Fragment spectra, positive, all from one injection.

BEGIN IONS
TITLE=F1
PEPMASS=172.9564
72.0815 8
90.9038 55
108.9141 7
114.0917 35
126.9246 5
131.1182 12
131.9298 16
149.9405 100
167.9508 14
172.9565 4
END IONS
Reads as iron adduct ion (FeC4H6N2Cl+). (p = 0.80). Observed at 337 s.

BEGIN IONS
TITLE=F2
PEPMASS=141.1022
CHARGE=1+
81.0342 5 C5H5O+
82.0658 25 C5H8N+
95.0497 6 C6H7O+
99.0921 100 C5H11N2+
100.0762 6 C5H10NO+
123.0444 6
141.1023 8 C7H13N2O+ precursor
END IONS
Ion C7H13N2O+, likely [M+H]+ of C7H12N2O; structure open. (p = 0.87). Observed at 338 s.
Ranked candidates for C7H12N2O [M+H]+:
  N-(4-cyanobutyl)acetamide, CC(=O)NCCCCC#N 45%
  none of these 55%

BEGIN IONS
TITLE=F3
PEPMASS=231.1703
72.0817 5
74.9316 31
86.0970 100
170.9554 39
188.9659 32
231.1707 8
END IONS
Ion C11H23N2O3+, likely [M+H]+ of C11H22N2O3; structure open. Much of the strong signal is not assigned to this ion. Observed at 338 s.

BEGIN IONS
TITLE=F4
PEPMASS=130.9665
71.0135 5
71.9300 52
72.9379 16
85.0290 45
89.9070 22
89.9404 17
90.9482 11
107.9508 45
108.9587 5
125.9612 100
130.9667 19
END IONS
Likely inorganic or metal-containing ion. (p = 0.80). Observed at 339 s.

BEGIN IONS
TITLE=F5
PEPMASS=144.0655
70.0659 4 C4H8N+
84.0450 100 C4H6NO+
84.9603 23
98.0606 12 C5H8NO+
100.0761 5 C5H10NO+
102.9707 8
116.0710 5 C5H10NO2+
120.9811 9
126.0916 9
144.0658 19 C6H10NO3+ precursor
END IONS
Ion formula C6H10NO3+; adduct and structure open. A better scan would help confirm this. (p = 0.97). Observed at 339 s.

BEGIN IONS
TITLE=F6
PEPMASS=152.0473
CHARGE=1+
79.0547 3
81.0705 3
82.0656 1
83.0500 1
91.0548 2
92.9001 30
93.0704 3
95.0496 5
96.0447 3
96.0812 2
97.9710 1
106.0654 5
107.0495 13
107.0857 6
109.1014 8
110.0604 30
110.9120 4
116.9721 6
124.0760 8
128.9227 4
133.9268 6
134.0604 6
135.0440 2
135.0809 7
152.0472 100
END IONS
Ion formula probably C6H11KNO+. Another ion of the same compound would help confirm this. Observed at 339 s.

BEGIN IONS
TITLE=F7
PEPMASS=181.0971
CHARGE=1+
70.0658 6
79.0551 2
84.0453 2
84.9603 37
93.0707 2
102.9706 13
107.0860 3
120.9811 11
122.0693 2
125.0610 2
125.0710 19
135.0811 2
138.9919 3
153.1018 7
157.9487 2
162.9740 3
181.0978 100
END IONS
Ion formula C9H13N2O2+; adduct and structure open. A better scan would help confirm this. Observed at 340 s.

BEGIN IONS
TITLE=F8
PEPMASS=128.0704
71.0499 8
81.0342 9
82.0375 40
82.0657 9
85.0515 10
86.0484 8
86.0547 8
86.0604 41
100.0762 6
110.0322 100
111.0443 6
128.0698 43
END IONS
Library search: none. Formula: undetermined. Precursor loses C2H2O to 86.0604. Low-mass fragments fit 111.0443 C6H7O2+, 100.0762 C5H10NO+, 86.0604 C4H8NO+, 82.0657 C5H8N+, 81.0342 C5H5O+. Observed at 341 s.

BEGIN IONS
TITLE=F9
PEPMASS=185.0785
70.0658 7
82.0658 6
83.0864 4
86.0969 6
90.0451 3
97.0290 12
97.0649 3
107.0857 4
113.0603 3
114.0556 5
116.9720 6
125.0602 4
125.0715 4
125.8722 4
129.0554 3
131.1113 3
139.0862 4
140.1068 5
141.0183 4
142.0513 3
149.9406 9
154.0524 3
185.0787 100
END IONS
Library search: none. Formula: undetermined. Low-mass fragments fit 129.0554 C6H9O3+, 125.0715 C6H9N2O+, 114.0556 C5H8NO2+, 113.0603 C6H9O2+, 82.0658 C5H8N+. Observed at 343 s.

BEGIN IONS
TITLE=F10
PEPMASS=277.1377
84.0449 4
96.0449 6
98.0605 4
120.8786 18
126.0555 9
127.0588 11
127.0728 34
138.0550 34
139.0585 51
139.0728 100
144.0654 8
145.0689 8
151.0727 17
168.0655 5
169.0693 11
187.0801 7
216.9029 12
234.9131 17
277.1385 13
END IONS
Possibly a dimer of the ion at 139.0728. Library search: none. Formula: undetermined. Low-mass fragments fit 96.0449 C5H6NO+. Observed at 343 s.

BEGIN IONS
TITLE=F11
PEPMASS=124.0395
71.8966 1
78.0344 1 C5H4N+
79.0549 1
80.0501 8 C5H6N+
81.0706 1
82.0657 1
96.0449 12 C5H6NO+
96.0812 3
112.0398 11
124.0396 100 C6H6NO2+ precursor
END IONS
Ion C6H6NO2+, likely [M+H]+ of C6H5NO2; structure open. (p = 0.78). Observed at 344 s.

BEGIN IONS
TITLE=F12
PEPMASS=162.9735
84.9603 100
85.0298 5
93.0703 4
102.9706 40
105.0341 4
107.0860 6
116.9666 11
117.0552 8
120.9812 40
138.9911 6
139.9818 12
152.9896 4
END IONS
Reads as calcium adduct ion (CaC3H7O3S+). (p = 0.65). Observed at 344 s.

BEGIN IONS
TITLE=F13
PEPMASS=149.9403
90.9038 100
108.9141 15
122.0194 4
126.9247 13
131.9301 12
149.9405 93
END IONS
Likely inorganic or metal-containing ion. (p = 0.80). Observed at 344 s.

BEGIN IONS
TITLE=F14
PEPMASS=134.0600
74.9316 7
79.0549 14 C6H7+
92.9009 23
92.9051 8
106.0656 100 C7H8N+
116.9722 6
128.9221 6
134.0602 33 C8H8NO+ precursor
END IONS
Ion C8H8NO+, likely [M+H]+ of C8H7NO; structure open. (p = 0.89). Observed at 345 s.
Ranked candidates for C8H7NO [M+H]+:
  2-Oxindole, O=C1Cc2ccccc2N1 43%
  none of these 57%

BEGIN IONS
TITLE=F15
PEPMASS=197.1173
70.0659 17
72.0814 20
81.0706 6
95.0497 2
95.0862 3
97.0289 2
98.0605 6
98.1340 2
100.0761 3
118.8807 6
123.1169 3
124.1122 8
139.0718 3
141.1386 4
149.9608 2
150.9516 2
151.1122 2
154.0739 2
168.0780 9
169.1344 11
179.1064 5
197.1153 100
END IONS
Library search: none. Formula: undetermined. Precursor loses H2O to 179.1064, CH2O2 to 151.1122, C2H2O3 to 123.1169. Low-mass fragments fit 151.1122 C10H15O+, 124.1122 C8H14N+, 123.1169 C9H15+, 97.0289 C5H5O2+, 95.0862 C7H11+, 95.0497 C6H7O+, 72.0814 C4H10N+. Observed at 345 s.

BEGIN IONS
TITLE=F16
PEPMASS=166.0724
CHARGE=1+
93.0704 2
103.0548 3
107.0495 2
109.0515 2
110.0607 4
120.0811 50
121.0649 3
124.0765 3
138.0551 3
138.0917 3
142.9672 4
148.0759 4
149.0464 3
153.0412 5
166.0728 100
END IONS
Ion formula probably C6H8N5O+. Observed at 346 s.

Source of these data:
Organism listed for the study: Streptomyces
MS platform: Q Exactive
This injection: extract: methanol
Data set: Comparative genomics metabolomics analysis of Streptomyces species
